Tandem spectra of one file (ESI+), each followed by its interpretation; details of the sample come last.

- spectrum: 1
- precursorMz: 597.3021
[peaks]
337.274 (100) C21H37O3+
338.277 (24)
155.011 (12) C3H8O5P+
263.237 (6) C18H31O+
261.037 (5) C6H14O9P+
335.074 (5) C9H20O11P+
173.021 (4) C3H10O6P+
98.985 (4)
95.086 (3)
339.281 (3)
//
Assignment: A weak lead: LPI 18:2, C27H49O12P, [M+H]+. Retention time: 6.6 min.

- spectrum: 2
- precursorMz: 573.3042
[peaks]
313.274 (100) C19H37O3+
314.277 (23)
155.010 (12) C3H8O5P+
239.235 (4)
98.985 (4)
335.074 (3)
173.022 (3)
261.036 (2)
//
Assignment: Probably LPI 16:0, C25H49O12P, as [M+H]+. Retention time: 6.7 min.

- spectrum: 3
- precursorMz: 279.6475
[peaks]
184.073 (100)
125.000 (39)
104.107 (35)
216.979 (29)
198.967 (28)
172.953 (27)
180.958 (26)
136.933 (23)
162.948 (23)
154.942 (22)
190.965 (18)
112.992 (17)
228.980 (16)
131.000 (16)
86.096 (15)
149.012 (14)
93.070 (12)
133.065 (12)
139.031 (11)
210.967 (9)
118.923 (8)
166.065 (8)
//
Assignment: Reads as inorganic or metal-containing ion. A better scan would help confirm this. Retention time: 6.8 min.

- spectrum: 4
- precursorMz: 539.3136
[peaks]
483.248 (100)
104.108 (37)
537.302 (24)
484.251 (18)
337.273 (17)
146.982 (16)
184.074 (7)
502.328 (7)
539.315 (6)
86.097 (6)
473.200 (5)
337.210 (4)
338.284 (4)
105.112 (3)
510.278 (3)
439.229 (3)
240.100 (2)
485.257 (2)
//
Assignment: Small ions: 104.108 C5H14NO+, 86.097 C5H12N+. Possible markers: 104.108 (choline). Retention time: 6.8 min.

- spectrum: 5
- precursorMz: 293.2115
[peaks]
219.174 (100)
131.085 (31) C10H11+
105.070 (27) C8H9+
91.056 (24)
119.086 (24) C9H11+
93.071 (23) C7H9+
133.100 (18)
109.065 (17) C7H9O+
121.101 (16) C9H13+
220.175 (14)
159.119 (14)
117.069 (13) C9H9+
95.086 (13) C7H11+
107.086 (13) C8H11+
135.080 (12) C9H11O+
79.056 (12)
145.102 (12) C11H13+
137.095 (10)
135.116 (10)
147.117 (10) C11H15+
109.101 (10) C8H13+
149.097 (9)
//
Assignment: Ion C18H29O3+, likely [M+H]+ of C18H28O3; structure open. A better scan would help confirm this. Retention time: 6.9 min.

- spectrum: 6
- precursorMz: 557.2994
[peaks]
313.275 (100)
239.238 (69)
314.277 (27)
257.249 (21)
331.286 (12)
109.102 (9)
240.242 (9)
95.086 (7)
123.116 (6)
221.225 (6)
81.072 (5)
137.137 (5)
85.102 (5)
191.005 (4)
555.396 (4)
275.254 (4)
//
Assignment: Small ions: 109.102 C8H13+, 95.086 C7H11+. Retention time: 6.9 min.

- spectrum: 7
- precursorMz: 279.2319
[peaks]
95.086 (100) C7H11+
81.071 (77) C6H9+
109.102 (39) C8H13+
107.086 (28) C8H11+
67.055 (25)
93.070 (24) C7H9+
79.056 (19)
135.117 (17) C10H15+
131.086 (15) C10H11+
149.134 (14) C11H17+
123.117 (12) C9H15+
133.102 (11) C10H13+
105.071 (11) C8H9+
147.117 (11) C11H15+
173.132 (11)
91.056 (11)
121.101 (10) C9H13+
159.117 (10)
145.101 (9) C11H13+
137.132 (8) C10H17+
119.085 (7) C9H11+
96.089 (7)
//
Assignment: Probably FA 18:3, C18H30O2, as [M+H]+. Retention time: 7.1 min.

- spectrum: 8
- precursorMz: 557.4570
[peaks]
557.457 (100) C36H61O4+ (precursor)
521.433 (12)
539.444 (11)
161.133 (10) C12H17+
317.248 (7) C21H33O2+
119.087 (7) C9H11+
175.149 (7) C13H19+
133.101 (6) C10H13+
279.231 (6) C18H31O2+
522.436 (5)
131.087 (5) C10H11+
189.164 (5) C14H21+
401.341 (5) C27H45O2+
147.116 (5) C11H15+
303.233 (5) C20H31O2+
331.262 (5)
245.226 (4)
173.134 (4)
95.086 (4) C7H11+
540.448 (4)
199.148 (4) C15H19+
187.148 (4) C14H19+
//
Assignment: Ion formula probably C36H61O4+. Retention time: 7.1 min.

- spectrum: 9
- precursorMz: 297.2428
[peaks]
147.117 (100) C11H15+
95.086 (39) C7H11+
81.071 (36)
119.087 (34)
105.070 (28) C8H9+
165.128 (28) C11H17O+
99.082 (24) C6H11O+
93.071 (23)
145.101 (21) C11H13+
153.130 (19)
131.086 (18) C10H11+
148.121 (17)
79.055 (17)
135.116 (16) C10H15+
127.111 (16)
107.085 (15) C8H11+
163.116 (15)
91.056 (13)
163.149 (13)
121.102 (13) C9H13+
261.224 (11)
279.232 (10) C18H31O2+ (loss of H2O)
//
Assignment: The ion is C18H33O3+. A better scan would help confirm this. Retention time: 7.5 min.

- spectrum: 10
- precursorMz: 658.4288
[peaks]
196.133 (100) C11H18NO2+
214.147 (57) C14H18N2+•
640.419 (28) C33H58N3O9+ (loss of H2O)
527.337 (26) C32H47O6+
186.151 (21)
427.273 (17)
549.317 (15)
314.197 (15) C16H28NO5+
197.140 (14)
428.286 (11) C19H42NO9+
//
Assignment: Ion C33H60N3O10+, likely [M+H]+ of C33H59N3O10; structure open. Retention time: 7.9 min.
Structure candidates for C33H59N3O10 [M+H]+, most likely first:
- CC(C)C(O)C(=O)N(C)C(C(=O)OC(C(=O)N(C)C(C(=O)OC(C(=O)N(C)C(C(=O)O)C(C)C)C(C)C)C(C)C)C(C)C)C(C)C (in silico), p=0.20
- none of these, p=0.80

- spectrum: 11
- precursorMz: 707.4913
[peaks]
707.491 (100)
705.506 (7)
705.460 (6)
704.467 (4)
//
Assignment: Ion formula probably C35H72NaO12+. Another ion of the same compound would help confirm this. Retention time: 8.1 min.

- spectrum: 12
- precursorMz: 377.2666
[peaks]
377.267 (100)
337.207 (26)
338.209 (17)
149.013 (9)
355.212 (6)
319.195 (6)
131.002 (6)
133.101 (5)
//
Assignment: The ion is C21H38NaO4+. Another ion of the same compound would help confirm this. Retention time: 8.1 min.

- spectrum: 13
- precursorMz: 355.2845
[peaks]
263.237 (100) C18H31O+ (loss of C3H8O3)
95.086 (95) C7H11+
109.102 (76) C8H13+
245.226 (63) C18H29+
133.102 (56) C10H13+
135.117 (47) C10H15+
147.117 (47) C11H15+
161.133 (41) C12H17+
121.101 (41) C9H13+
123.117 (39) C9H15+
163.148 (39) C12H19+
81.072 (37)
107.086 (31) C8H11+
93.071 (31) C7H9+
137.133 (30) C10H17+
149.134 (26)
119.086 (26) C9H11+
337.271 (25)
175.149 (23) C13H19+
189.164 (23) C14H21+
91.055 (18) C7H7+
355.282 (16) C21H39O4+ (precursor)
//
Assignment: Ion C21H39O4+, likely [M+H]+ of C21H38O4; structure open. Retention time: 8.1 min.

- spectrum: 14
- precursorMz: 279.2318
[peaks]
95.086 (100) C7H11+
81.071 (69) C6H9+
109.101 (46) C8H13+
79.056 (20)
123.117 (16) C9H15+
135.115 (14)
67.056 (14)
93.072 (10)
145.100 (10)
149.132 (9) C11H17+
137.133 (8) C10H17+
161.132 (7) C12H17+
96.090 (7)
121.100 (7)
131.084 (7)
119.086 (7) C9H11+
107.086 (5) C8H11+
82.074 (5)
159.115 (5)
223.166 (5)
133.102 (5) C10H13+
105.067 (5)
//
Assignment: The ion is C18H31O2+. A better scan would help confirm this. Retention time: 8.2 min.

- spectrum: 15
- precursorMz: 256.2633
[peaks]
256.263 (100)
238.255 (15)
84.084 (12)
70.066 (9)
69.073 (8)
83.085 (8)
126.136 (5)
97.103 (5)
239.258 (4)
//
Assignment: The ion is C16H34NO+. A better scan would help confirm this. Retention time: 9.2 min.

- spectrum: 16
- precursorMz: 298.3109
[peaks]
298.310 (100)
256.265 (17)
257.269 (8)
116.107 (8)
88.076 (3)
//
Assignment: The ion is C19H40NO+. Retention time: 9.3 min.

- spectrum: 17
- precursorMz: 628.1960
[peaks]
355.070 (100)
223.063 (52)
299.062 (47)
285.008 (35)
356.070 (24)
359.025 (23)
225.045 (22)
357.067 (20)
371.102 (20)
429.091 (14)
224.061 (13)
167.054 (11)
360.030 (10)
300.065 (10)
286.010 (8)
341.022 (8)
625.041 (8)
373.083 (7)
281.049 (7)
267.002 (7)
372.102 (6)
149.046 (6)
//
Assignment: Reads as siloxane background ion. Retention time: 9.5 min.

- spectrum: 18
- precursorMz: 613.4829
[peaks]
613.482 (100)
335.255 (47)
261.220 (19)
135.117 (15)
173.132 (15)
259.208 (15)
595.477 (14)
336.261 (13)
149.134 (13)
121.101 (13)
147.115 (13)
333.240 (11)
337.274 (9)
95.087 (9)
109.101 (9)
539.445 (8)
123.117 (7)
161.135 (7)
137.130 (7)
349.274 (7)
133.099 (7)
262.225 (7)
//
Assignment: The ion is C39H65O5+. A better scan would help confirm this. Retention time: 9.6 min.

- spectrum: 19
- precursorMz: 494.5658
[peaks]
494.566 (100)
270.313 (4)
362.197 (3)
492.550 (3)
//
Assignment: Ion formula probably C34H72N+. Retention time: 9.8 min.

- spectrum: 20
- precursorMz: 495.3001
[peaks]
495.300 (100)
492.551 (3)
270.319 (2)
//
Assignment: Ion formula probably C33H39N2O2+. A better scan would help confirm this. Retention time: 9.8 min.

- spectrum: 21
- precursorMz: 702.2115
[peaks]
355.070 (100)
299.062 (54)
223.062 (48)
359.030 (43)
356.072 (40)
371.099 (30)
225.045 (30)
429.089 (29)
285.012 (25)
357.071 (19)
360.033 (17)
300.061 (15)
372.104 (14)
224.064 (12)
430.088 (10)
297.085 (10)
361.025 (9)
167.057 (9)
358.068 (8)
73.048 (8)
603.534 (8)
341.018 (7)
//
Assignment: Reads as siloxane background ion. Retention time: 10.0 min.

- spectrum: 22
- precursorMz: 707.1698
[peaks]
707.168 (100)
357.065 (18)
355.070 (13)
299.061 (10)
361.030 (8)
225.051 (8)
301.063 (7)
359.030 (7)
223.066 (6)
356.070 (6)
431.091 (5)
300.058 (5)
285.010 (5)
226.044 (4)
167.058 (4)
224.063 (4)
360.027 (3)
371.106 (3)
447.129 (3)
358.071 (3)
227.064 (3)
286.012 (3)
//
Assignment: Reads as siloxane background ion. A better scan would help confirm this. Retention time: 10.0 min.

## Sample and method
Source given for the study: food metagenome
Instrument: maXis
Preparation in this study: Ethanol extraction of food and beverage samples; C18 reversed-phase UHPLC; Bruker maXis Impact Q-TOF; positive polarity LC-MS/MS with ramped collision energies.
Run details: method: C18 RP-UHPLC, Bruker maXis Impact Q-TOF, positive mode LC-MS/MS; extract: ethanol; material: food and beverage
Study: Global Foodomics dataset 3500
Keywords: food
MassIVE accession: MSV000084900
